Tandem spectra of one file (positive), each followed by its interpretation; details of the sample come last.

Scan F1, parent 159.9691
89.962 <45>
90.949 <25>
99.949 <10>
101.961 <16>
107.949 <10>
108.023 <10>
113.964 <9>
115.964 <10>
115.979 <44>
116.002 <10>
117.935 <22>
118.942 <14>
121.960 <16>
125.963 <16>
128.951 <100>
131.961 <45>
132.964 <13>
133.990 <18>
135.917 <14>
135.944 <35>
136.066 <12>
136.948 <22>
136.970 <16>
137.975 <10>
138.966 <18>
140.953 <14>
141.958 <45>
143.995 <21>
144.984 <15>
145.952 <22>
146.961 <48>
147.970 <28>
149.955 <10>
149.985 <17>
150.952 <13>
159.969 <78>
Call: Reads as inorganic or metal-containing ion. This scan alone may not settle the call. Elutes at 14.9 min.

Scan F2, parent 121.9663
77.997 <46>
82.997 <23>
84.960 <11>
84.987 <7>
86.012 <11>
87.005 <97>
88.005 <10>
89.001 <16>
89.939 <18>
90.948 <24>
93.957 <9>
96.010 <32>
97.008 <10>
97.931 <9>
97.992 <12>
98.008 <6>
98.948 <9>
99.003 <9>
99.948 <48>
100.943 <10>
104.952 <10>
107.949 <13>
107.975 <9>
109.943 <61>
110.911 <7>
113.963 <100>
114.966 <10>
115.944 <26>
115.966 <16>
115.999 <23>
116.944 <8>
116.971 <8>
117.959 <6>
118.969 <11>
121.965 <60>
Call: Reads as metal adduct ion. This scan alone may not settle the call. Elutes at 14.9 min.

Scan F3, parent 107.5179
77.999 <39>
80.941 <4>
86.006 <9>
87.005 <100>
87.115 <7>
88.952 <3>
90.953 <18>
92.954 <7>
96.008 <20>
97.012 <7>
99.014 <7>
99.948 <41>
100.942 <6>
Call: Unknown. Elutes at 15.0 min.

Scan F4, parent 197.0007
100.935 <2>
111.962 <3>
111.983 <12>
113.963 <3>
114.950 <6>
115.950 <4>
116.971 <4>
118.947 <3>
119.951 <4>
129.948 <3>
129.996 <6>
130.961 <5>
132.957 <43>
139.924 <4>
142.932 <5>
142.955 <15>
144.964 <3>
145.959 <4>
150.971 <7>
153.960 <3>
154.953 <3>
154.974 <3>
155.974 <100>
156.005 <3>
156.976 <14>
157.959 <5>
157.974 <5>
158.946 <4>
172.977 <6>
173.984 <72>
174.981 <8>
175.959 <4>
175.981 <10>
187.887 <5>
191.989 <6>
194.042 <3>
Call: Reads as inorganic or metal-containing ion. Elutes at 14.9 min.

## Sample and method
Organism or sample type: Citrus sinensis
Mass spectrometer: maXis 4G
Study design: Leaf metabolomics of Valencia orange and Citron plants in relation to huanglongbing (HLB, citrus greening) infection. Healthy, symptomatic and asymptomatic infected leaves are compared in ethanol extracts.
Material: leaf
Extract: ethanol
Strain: Valencia orange
Study: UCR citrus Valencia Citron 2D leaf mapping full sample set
